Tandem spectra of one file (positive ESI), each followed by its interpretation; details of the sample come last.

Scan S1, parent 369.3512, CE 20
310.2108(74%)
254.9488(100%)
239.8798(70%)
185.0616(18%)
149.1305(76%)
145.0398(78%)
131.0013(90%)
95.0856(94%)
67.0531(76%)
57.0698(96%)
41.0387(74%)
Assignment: Low-mass fragments fit 95.0856 C7H11+, 57.0698 C4H9+, 41.0387 C3H5+. Formula: undetermined. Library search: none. Retention time: 25.2 min.

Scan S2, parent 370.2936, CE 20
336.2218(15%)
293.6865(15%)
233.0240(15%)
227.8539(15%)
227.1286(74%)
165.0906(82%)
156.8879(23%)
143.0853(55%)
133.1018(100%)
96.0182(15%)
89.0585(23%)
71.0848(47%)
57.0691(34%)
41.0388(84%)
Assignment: Low-mass fragments fit 165.0906 C10H13O2+, 143.0853 C11H11+, 71.0848 C5H11+, 57.0691 C4H9+, 41.0388 C3H5+. Formula: undetermined. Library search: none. Retention time: 25.2 min.

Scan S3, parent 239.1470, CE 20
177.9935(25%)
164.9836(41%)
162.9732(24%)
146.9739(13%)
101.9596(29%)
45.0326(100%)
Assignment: The ion is C10H23O6+. A better scan would help confirm this. Much of the strong signal is not assigned to this ion. Retention time: 25.2 min.

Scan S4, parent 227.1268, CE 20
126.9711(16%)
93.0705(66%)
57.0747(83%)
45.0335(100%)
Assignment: Ion formula probably C12H19O4+. A better scan would help confirm this. Retention time: 25.2 min.

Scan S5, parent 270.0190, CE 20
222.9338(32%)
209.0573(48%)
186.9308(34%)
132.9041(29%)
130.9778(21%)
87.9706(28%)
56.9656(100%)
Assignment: Reads as inorganic or metal-containing ion. Retention time: 25.2 min.

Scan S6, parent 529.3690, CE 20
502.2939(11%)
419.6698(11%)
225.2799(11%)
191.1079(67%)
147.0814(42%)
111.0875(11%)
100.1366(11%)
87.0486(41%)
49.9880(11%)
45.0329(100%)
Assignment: Low-mass fragments fit 45.0329 C2H5O+. Tentative formulas, best first: C27H54N4O2PS+ (score 0.15, explains 49%). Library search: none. Retention time: 25.2 min.

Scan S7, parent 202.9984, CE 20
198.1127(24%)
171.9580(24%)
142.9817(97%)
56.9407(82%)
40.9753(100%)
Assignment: Reads as inorganic or metal-containing ion. Retention time: 25.2 min.

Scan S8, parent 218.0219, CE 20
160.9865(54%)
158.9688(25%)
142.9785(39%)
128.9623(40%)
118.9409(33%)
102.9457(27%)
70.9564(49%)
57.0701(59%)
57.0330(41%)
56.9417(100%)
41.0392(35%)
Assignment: Reads as inorganic or metal-containing ion. Retention time: 25.2 min.

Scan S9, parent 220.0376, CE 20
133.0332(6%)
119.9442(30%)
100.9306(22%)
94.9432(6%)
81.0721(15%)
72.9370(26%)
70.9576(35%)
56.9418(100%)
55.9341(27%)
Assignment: Reads as inorganic or metal-containing ion. Retention time: 25.2 min.

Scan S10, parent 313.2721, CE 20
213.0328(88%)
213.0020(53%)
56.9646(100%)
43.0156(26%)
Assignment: Ion formula probably C19H37O3+. A better scan would help confirm this. Much of the strong signal is not assigned to this ion. Retention time: 25.2 min.

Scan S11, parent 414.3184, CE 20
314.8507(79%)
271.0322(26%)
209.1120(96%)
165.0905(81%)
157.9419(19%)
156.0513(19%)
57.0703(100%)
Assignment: Ion formula probably C23H44NO5+. A better scan would help confirm this. Much of the strong signal is not assigned to this ion. Retention time: 25.2 min.

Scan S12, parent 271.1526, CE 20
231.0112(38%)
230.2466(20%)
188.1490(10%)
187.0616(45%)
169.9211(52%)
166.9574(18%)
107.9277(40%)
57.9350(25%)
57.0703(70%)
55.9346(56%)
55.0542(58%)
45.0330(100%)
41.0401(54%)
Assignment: Low-mass fragments fit 57.0703 C4H9+, 55.0542 C4H7+, 45.0330 C2H5O+. Tentative formulas, best first: C14H23O5+ (score 0.20, explains 31%). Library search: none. Retention time: 25.2 min.

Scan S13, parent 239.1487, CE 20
179.0603(35%)
103.0066(19%)
45.0332(100%) = C2H5O+
42.0459(4%)
41.0379(22%) = C3H5+
Assignment: [M+H]+ of C10H22O6; best candidate, uncertain: pentaethylene glycol, OCCOCCOCCOCCOCCO. A better scan would help confirm this. Retention time: 25.2 min.
Ranked candidates for C10H22O6 [M+H]+: pentaethylene glycol, OCCOCCOCCOCCOCCO, p=59%; something else, p=41%

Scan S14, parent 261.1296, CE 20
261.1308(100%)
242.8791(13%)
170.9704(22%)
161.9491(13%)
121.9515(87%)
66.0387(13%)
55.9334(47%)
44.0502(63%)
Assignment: The ion is C10H22NaO6+. Another ion of the same compound would help confirm this. Much of the strong signal is not assigned to this ion. Retention time: 25.2 min.

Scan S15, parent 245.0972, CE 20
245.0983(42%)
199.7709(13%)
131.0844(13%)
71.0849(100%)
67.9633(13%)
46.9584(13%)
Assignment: Low-mass fragments fit 131.0844 C10H11+, 71.0849 C5H11+. Formula: undetermined. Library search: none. Retention time: 25.2 min.

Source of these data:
Sample origin: Homo sapiens
Instrument: Bruker TIMS tof MS
Study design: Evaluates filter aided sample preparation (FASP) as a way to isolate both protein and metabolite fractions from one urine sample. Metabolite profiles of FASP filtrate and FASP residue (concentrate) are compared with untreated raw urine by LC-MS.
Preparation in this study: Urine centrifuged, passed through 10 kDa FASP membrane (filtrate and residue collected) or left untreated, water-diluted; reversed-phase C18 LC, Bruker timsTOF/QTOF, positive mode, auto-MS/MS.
Extract: FASP residue (concentrate)
Material: urine
Sample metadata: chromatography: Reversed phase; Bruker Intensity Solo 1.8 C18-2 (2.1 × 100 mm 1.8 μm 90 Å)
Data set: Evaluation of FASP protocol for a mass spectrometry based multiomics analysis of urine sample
